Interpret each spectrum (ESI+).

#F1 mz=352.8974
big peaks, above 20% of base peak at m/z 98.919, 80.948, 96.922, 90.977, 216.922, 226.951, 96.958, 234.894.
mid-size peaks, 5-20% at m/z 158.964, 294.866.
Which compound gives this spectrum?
Likely inorganic or metal-containing ion. Confidence 0.80. Observed at 0.8 min.

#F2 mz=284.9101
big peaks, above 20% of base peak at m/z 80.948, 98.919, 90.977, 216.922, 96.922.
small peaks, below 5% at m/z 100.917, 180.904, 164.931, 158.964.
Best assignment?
Likely inorganic or metal-containing ion. Confidence 0.80. Observed at 0.8 min.

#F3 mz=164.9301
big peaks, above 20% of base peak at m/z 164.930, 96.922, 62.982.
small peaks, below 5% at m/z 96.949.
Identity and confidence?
Likely inorganic or metal-containing ion. A better scan would help confirm this. Confidence 0.77. Observed at 0.8 min.

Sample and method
Sample origin: Homo sapiens
Study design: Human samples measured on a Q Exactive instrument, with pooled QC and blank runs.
Sample: method: Q Exactive
Study: data grenoble-08-06-2020-blabla
